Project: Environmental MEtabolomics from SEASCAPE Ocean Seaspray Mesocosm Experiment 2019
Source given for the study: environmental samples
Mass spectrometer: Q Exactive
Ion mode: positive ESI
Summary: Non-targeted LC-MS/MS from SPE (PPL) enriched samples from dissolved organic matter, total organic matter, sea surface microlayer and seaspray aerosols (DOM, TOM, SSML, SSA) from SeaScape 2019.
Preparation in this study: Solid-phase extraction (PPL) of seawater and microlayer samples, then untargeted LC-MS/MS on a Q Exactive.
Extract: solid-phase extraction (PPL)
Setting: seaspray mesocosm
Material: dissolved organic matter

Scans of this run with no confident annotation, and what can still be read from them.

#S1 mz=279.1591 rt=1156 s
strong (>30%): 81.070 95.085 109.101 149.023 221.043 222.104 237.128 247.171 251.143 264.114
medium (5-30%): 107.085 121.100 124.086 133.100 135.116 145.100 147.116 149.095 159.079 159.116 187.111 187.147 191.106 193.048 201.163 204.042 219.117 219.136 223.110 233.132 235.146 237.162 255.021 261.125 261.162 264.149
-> The ion is C16H23O4+.

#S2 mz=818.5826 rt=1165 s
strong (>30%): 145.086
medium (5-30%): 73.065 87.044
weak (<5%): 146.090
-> Small ions: 145.086 C7H13O3+, 87.044 C4H7O2+, 73.065 C4H9O+.

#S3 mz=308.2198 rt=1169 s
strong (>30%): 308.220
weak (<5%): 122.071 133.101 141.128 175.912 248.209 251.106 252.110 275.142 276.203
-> The ion is C16H31NNaO3+. Another ion of the same compound would help confirm this.

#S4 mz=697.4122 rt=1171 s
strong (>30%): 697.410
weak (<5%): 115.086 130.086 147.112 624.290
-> The ion is C35H62NaO12+. Another ion of the same compound would help confirm this.

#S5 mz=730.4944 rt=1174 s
strong (>30%): 73.065 [C4H9O+] 145.086 [C7H13O3+]
medium (5-30%): 87.044 [C4H7O2+]
weak (<5%): 184.072
-> Ion formula probably C35H72NO14+.

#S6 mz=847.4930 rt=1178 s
strong (>30%): 416.252 [C21H35N3NaO4+] 417.255 525.305 526.308
medium (5-30%): 253.131 [C14H18N2NaO+] 344.194 [C17H27N3NaO3+] 345.177 [C14H25N4O6+] 352.200 380.195 [C20H27N3NaO3+] 381.198 418.258 426.236 [C22H33N3NaO4+] 527.310 563.320 564.324 [C27H47N3NaO8+] 636.372 [C33H51N5NaO6+] 702.383 [C37H53N5NaO7+] 703.386 847.494 [precursor]
weak (<5%): 205.131 [C10H18N2NaO+] 279.168 [C13H24N2NaO3+] 361.196 427.239 491.264 549.306 637.378
-> C44H68N6NaO9+; most likely C44H68N6O9 as [M+Na]+. No structure assigned.

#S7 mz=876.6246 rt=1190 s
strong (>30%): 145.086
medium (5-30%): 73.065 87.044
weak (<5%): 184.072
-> Small ions: 145.086 C7H13O3+, 87.044 C4H7O2+, 73.065 C4H9O+.

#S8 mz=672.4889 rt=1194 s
strong (>30%): 117.054 [C5H9O3+]
medium (5-30%): 59.049 [C3H7O+] 89.059 [C4H9O2+] 133.086 [C6H13O3+] 161.081 [C7H13O4+]
weak (<5%): 87.044 [C4H7O2+]
-> Tentatively CCCCCCCCCCCCOCCOCCOCCOCCOCCOCCOCCOCCOCCOCC(=O)OC or a related isomer (C33H66O12, [M+NH4]+).
Ranked candidates for C33H66O12 [M+NH4]+: CCCCCCCCCCCCOCCOCCOCCOCCOCCOCCOCCOCCOCCOCC(=O)OC 69%; something else 31%

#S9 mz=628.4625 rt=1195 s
strong (>30%): 117.054 [C5H9O3+]
medium (5-30%): 59.049 [C3H7O+] 89.059 [C4H9O2+] 133.086 [C6H13O3+] 161.081 [C7H13O4+]
-> Tentatively CCCCCCCCCCCCOCCOCCOCCOCCOCCOCCOCCOCCOCC(=O)OC or a related isomer (C31H62O11, [M+NH4]+).
Ranked candidates for C31H62O11 [M+NH4]+: CCCCCCCCCCCCOCCOCCOCCOCCOCCOCCOCCOCCOCC(=O)OC 67%; something else 33%

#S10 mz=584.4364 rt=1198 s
strong (>30%): 117.054 [C5H9O3+]
medium (5-30%): 59.049 [C3H7O+] 89.060 [C4H9O2+] 133.086 [C6H13O3+] 161.081 [C7H13O4+]
weak (<5%): 118.058
-> Tentatively CCCCCCCCCCCCOCCOCCOCCOCCOCCOCCOCCOCC(=O)OC or a related isomer (C29H58O10, [M+NH4]+).
Ranked candidates for C29H58O10 [M+NH4]+: CCCCCCCCCCCCOCCOCCOCCOCCOCCOCCOCCOCC(=O)OC 62%; something else 38%

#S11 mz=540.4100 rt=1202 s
strong (>30%): 117.055 [C5H9O3+]
medium (5-30%): 59.049 [C3H7O+] 89.060 [C4H9O2+] 118.058 133.086 [C6H13O3+] 161.081 [C7H13O4+]
-> Likely CCCCCCCCCCCCOCCOCCOCCOCCOCCOCCOCC(=O)OC or a close isomer (C27H54O9, [M+NH4]+). Likely class: Carboxylic acids and derivatives.
Ranked candidates for C27H54O9 [M+NH4]+: CCCCCCCCCCCCOCCOCCOCCOCCOCCOCCOCC(=O)OC 76%; something else 24%

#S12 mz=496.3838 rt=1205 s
strong (>30%): 117.055 [C5H9O3+]
medium (5-30%): 89.060 [C4H9O2+] 118.058 133.086 [C6H13O3+] 161.081 [C7H13O4+]
weak (<5%): 59.049 [C3H7O+]
-> Likely CCCCCCCCCCCCOCCOCCOCCOCCOCCOCC(=O)OC or a close isomer (C25H50O8, [M+NH4]+).
Ranked candidates for C25H50O8 [M+NH4]+: CCCCCCCCCCCCOCCOCCOCCOCCOCCOCC(=O)OC 72%; something else 28%

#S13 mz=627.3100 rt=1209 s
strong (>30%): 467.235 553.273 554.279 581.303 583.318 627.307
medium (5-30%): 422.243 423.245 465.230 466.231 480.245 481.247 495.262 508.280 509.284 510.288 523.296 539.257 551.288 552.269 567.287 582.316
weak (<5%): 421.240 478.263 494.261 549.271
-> Precursor loses CH2O2 to 581.303, C2H4O2 to 567.287. Candidate ion formulas, none certain: C34H47N2O7S+ (score 0.11, explains 93%).

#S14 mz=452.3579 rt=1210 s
strong (>30%): 117.054 [C5H9O3+]
medium (5-30%): 89.059 [C4H9O2+] 133.086 [C6H13O3+]
weak (<5%): 59.049 [C3H7O+] 118.058 161.081 [C7H13O4+]
-> Tentatively CCCCCCCCCCCCOCCOCCOCCOCCOCC(=O)OC or a related isomer (C23H46O7, [M+NH4]+).
Ranked candidates for C23H46O7 [M+NH4]+: CCCCCCCCCCCCOCCOCCOCCOCCOCC(=O)OC 62%; CCCCCCCCCCCCOCCOCCOCCOCCOCCC(=O)O 4%; something else 34%

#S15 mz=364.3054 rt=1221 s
strong (>30%): 117.054 [C5H9O3+]
medium (5-30%): 107.070 [C4H11O3+] 160.076 179.091 [C7H15O5+]
weak (<5%): 87.044 [C4H7O2+] 89.060
-> Tentatively methyl 2-[2-(2-dodecoxyethoxy)ethoxy]acetate, CCCCCCCCCCCCOCCOCCOCC(=O)OC or a related isomer (C19H38O5, [M+NH4]+).
Ranked candidates for C19H38O5 [M+NH4]+: methyl 2-[2-(2-dodecoxyethoxy)ethoxy]acetate, CCCCCCCCCCCCOCCOCCOCC(=O)OC 54%; something else 46%

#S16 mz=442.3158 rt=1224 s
strong (>30%): 117.055 [C5H9O3+]
medium (5-30%): 59.049 [C3H7O+] 71.085 [C5H11+] 85.101 [C6H13+] 87.044 [C4H7O2+] 121.065 [C8H9O+] 165.091 [C10H13O2+] 247.206 [C17H27O+] 291.232 [C19H31O2+]
weak (<5%): 118.058 135.080 [C9H11O+]
-> Tentatively CCCCCCCCCc1ccc(OCCOCCOCCOCC(=O)OC)cc1 or a related isomer (C24H40O6, [M+NH4]+). Likely class: Phenol ethers.
Ranked candidates for C24H40O6 [M+NH4]+: CCCCCCCCCc1ccc(OCCOCCOCCOCC(=O)OC)cc1 43%; CCCCCCC(C)(C)c1ccc(OCCOCCOCCOCC(=O)OC)cc1 (in silico) 4%; something else 53%
